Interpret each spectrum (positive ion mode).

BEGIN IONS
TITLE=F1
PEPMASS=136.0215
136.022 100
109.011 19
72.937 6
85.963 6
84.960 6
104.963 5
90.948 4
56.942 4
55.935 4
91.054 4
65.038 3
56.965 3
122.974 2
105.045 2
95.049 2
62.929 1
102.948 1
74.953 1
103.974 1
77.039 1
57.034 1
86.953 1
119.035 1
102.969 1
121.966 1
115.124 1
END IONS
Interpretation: Composition C7H6NS+; not identified further. Observed at 5.3 min. Energy setting: 60.

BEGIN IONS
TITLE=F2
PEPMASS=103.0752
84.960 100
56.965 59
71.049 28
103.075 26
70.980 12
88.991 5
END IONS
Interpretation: Likely formula C5H10O2 ([M+H]+, ion C5H11O2+). Some main peaks are unassigned, so the spectrum may be mixed. The spectrum may be mixed. Observed at 5.8 min. Energy setting: 60.

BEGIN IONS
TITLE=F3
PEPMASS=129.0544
55.935 100
69.033 84 C4H5O+ (loss of C2H4O2)
83.049 69 C5H7O+ (loss of CH2O2)
55.054 54 C4H7+ (loss of C2H2O3)
57.034 50 C3H5O+ (loss of C3H4O2)
85.028 37 C4H5O2+ (loss of C2H4O)
72.937 32
90.948 27
59.049 27 C3H7O+ (loss of C3H2O2)
114.972 19
73.029 16 C3H5O2+ (loss of C3H4O)
111.044 16 C6H7O2+ (loss of H2O)
113.964 13
101.060 13 C5H9O2+ (loss of CO)
129.055 12 precursor
69.070 12
97.029 8 C5H5O2+ (loss of CH4O)
116.972 8
65.039 8 C5H5+ (loss of CH2O2 + H2O)
59.047 7
64.927 7
83.085 6
117.980 6
73.065 6 C4H9O+ (loss of C2O2)
55.018 4 C3H3O+ (loss of C3H6O2)
85.969 4
101.135 4
65.093 4
END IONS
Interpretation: Composition C6H9O3+; not identified further. Estimated probability 1.00. Observed at 5.0 min. Energy setting: 60.

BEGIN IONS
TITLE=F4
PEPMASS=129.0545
55.934 100
69.033 94 C4H5O+ (loss of C2H4O2)
83.049 73 C5H7O+ (loss of CH2O2)
57.034 52 C3H5O+ (loss of C3H4O2)
55.054 51 C4H7+ (loss of C2H2O3)
85.028 39 C4H5O2+ (loss of C2H4O)
72.937 26
114.972 20
90.948 17
111.044 16 C6H7O2+ (loss of H2O)
73.029 16 C3H5O2+ (loss of C3H4O)
113.964 15
59.049 14 C3H7O+ (loss of C3H2O2)
69.070 14
64.927 12
116.972 11
129.054 9 precursor
55.018 7 C3H3O+ (loss of C3H6O2)
57.935 7
83.086 6
115.015 6
65.039 5 C5H5+ (loss of CH2O2 + H2O)
68.997 5 C3HO2+ (loss of C3H8O)
101.059 5 C5H9O2+ (loss of CO)
73.064 5 C4H9O+ (loss of C2O2)
117.980 5
106.964 5
97.028 4 C5H5O2+ (loss of CH4O)
121.842 4
96.963 4
END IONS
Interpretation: Composition C6H9O3+; not identified further. Estimated probability 1.00. Observed at 5.6 min. Energy setting: 60.

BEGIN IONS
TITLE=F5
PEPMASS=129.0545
55.935 100
69.033 100 C4H5O+ (loss of C2H4O2)
83.049 65 C5H7O+ (loss of CH2O2)
55.054 44 C4H7+ (loss of C2H2O3)
57.034 42 C3H5O+ (loss of C3H4O2)
85.028 41 C4H5O2+ (loss of C2H4O)
72.937 29
90.948 26
114.972 20
111.044 19 C6H7O2+ (loss of H2O)
73.028 16 C3H5O2+ (loss of C3H4O)
64.927 11
113.964 11
69.070 10
59.049 10 C3H7O+ (loss of C3H2O2)
57.935 9
116.972 8
83.085 7
101.060 7 C5H9O2+ (loss of CO)
129.055 6 precursor
55.018 6 C3H3O+ (loss of C3H6O2)
83.013 5 C4H3O2+ (loss of C2H6O)
97.028 5 C5H5O2+ (loss of CH4O)
58.943 5
117.980 4
63.006 4
62.920 4
65.039 4
71.049 4
END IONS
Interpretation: Composition C6H9O3+; not identified further. Estimated probability 1.00. Observed at 6.0 min. Energy setting: 60.

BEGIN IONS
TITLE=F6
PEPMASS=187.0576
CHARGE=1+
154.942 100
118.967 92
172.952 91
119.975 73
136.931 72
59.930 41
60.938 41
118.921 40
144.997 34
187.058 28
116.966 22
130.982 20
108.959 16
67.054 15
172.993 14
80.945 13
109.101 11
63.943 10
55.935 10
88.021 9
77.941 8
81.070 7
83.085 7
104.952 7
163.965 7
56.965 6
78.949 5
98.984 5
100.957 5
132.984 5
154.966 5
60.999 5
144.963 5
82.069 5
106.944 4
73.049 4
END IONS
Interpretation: Reads as inorganic or metal-containing ion. Estimated probability 0.80. The spectrum may be mixed. Observed at 5.2 min. Energy setting: 60.

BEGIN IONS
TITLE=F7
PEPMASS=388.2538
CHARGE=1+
89.060 100 C4H9O2+
133.086 44 C6H13O3+
244.174 5
150.931 4
235.247 4
349.152 4
92.892 4
153.088 4
123.888 3
END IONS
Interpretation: Likely Octaethylene glycol, OCCOCCOCCOCCOCCOCCOCCOCCO (C16H34O9, [M+NH4]+). Estimated probability 0.80. Observed at 4.7 min. Energy setting: 60.
Ranked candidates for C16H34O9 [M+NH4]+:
  Octaethylene glycol, OCCOCCOCCOCCOCCOCCOCCOCCO (0.80)
  other (0.20)

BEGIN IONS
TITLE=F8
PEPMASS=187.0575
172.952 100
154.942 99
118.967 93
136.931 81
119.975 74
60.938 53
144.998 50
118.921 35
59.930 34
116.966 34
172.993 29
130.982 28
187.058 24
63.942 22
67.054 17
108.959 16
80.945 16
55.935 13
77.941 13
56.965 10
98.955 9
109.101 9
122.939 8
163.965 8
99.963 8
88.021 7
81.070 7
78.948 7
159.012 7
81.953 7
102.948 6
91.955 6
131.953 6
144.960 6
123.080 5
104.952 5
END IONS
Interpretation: Reads as inorganic or metal-containing ion. Estimated probability 0.80. The spectrum may be mixed. Observed at 4.4 min. Energy setting: 60.

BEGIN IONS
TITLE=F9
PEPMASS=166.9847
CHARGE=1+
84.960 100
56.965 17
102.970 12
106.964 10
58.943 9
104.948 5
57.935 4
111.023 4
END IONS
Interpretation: Reads as inorganic or metal-containing ion. Estimated probability 0.80. Observed at 5.2 min. Energy setting: 60.

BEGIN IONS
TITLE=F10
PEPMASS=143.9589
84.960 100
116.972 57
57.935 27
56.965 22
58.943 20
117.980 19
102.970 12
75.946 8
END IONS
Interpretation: Reads as inorganic or metal-containing ion. Estimated probability 0.80. Observed at 5.4 min. Energy setting: 60.

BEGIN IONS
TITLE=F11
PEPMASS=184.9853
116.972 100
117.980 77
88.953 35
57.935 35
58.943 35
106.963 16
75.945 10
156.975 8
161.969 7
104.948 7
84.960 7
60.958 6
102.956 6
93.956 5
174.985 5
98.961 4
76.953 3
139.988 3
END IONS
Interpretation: Reads as inorganic or metal-containing ion. Estimated probability 0.65. The spectrum may be mixed. Observed at 5.9 min. Energy setting: 60.

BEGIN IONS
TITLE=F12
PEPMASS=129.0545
55.935 100
69.033 82 C4H5O+ (loss of C2H4O2)
83.049 57 C5H7O+ (loss of CH2O2)
57.034 44 C3H5O+ (loss of C3H4O2)
55.054 41 C4H7+ (loss of C2H2O3)
72.937 30
85.028 28 C4H5O2+ (loss of C2H4O)
90.948 20
73.028 15 C3H5O2+ (loss of C3H4O)
114.972 13
111.044 12 C6H7O2+ (loss of H2O)
113.964 12
69.070 10
59.049 9 C3H7O+ (loss of C3H2O2)
64.927 9
116.972 8
129.054 7 precursor
101.060 7 C5H9O2+ (loss of CO)
83.085 6
65.039 6 C5H5+ (loss of CH2O2 + H2O)
114.964 5
71.049 5 C4H7O+ (loss of C2H2O2)
55.018 5 C3H3O+ (loss of C3H6O2)
73.065 4 C4H9O+ (loss of C2O2)
68.997 4 C3HO2+ (loss of C3H8O)
57.935 4
103.985 3
58.943 3
63.010 3
END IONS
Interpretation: Composition C6H9O3+; not identified further. Estimated probability 1.00. Observed at 4.4 min. Energy setting: 60.

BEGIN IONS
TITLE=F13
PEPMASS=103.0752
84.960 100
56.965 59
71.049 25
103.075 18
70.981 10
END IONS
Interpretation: Likely formula C5H10O2 ([M+H]+, ion C5H11O2+). Some main peaks are unassigned, so the spectrum may be mixed. The spectrum may be mixed. Observed at 5.2 min. Energy setting: 60.

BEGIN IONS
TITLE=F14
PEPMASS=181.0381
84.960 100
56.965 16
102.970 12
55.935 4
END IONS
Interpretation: Reads as inorganic or metal-containing ion. Estimated probability 0.80. Observed at 6.0 min. Energy setting: 60.

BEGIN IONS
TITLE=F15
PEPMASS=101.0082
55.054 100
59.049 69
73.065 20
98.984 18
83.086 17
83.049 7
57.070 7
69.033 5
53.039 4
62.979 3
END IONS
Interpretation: No formula scored well. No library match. The spectrum may be mixed. Observed at 5.7 min. Energy setting: 60.

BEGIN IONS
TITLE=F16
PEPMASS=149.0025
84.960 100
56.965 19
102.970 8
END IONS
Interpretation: Reads as inorganic or metal-containing ion. Estimated probability 0.80. The spectrum may be mixed. Observed at 6.0 min. Energy setting: 60.

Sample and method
Mass spectrometer: Thermo Q Exactive Orbitrap
This injection: material: cytokinins mix; run type: standard; method: positive mode; chromatography: Reversed phase; ACQUITY UPLC BEH C18 (100 x 2.1mm,1.7um)
Data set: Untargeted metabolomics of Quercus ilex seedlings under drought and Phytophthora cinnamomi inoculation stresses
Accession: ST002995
